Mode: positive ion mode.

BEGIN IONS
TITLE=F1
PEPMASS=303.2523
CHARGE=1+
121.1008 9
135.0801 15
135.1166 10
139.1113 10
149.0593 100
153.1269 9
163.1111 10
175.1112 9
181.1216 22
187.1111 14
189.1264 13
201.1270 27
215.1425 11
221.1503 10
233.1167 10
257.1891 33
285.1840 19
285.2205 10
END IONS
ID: Ion formula probably C17H35O4+. This scan alone may not settle the call. Retention 13.7 min.

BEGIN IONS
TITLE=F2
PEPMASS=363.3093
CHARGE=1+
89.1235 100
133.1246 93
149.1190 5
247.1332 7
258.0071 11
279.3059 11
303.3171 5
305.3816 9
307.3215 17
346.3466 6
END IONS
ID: Ion formula C20H43O5+; adduct and structure open. This scan alone may not settle the call. Some main peaks are unassigned, so the spectrum may be mixed. Retention 13.8 min.

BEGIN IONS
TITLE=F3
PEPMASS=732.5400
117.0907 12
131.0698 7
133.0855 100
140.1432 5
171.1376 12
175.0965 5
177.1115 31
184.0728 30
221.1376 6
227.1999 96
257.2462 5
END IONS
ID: Candidate ion formulas, none certain: C43H74NO8+ (score 0.33, explains 100%). Retention 13.8 min.

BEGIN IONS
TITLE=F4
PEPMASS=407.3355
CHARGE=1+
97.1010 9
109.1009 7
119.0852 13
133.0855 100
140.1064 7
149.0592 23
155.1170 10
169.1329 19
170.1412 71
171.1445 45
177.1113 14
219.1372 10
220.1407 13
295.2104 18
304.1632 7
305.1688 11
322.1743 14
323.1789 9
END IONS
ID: Ion formula probably C22H47O6+. Retention 14.0 min.

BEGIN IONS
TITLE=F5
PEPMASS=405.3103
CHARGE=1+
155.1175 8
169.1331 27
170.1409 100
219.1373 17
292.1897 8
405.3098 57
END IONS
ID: Candidate ion formulas, none certain: C24H41N2O3+ (score 0.82, explains 100%). Top candidate: [M+H]+ of C24H40N2O3. Assuming C24H41N2O3+: peaks explained: 292.1897 C17H26NO3+, 219.1373 C14H19O2+, 169.1331 C9H17N2O+, 155.1175 C8H15N2O+. Retention 14.0 min.

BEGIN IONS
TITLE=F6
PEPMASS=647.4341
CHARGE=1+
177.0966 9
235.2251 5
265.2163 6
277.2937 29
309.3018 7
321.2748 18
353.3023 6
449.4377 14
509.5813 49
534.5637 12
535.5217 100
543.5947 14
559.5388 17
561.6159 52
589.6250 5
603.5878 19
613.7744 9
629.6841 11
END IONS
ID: Ion formula C34H63O11+; adduct and structure open. This scan alone may not settle the call. Some main peaks are unassigned, so the spectrum may be mixed. Retention 14.0 min.

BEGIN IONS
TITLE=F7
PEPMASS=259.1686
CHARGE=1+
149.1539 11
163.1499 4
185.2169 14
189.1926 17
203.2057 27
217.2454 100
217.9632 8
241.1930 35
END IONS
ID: Ion formula C17H23O2+; adduct and structure open. This scan alone may not settle the call. Some main peaks are unassigned, so the spectrum may be mixed. Retention 14.1 min.

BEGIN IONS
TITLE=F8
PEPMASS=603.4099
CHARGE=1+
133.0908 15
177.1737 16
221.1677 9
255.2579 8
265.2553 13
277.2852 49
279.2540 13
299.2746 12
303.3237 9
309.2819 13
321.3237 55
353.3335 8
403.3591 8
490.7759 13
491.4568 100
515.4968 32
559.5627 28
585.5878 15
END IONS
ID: Ion formula probably C32H59O10+. This scan alone may not settle the call. Some main peaks are unassigned, so the spectrum may be mixed. Retention 14.2 min.

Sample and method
Organism: Homo sapiens
Mass spectrometer: LTQ Orbitrap Velos
Preparation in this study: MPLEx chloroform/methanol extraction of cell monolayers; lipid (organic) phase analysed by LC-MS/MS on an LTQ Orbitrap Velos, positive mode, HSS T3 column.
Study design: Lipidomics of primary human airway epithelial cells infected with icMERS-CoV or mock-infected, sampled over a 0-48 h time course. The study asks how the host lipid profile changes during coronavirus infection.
This injection: treatment: icMERS-CoV infection; material: primary human airway epithelial cells; method: lipidomics LC-MS/MS positive mode, HSS T3 column, LTQ Orbitrap Velos; time: 24 h
Dataset: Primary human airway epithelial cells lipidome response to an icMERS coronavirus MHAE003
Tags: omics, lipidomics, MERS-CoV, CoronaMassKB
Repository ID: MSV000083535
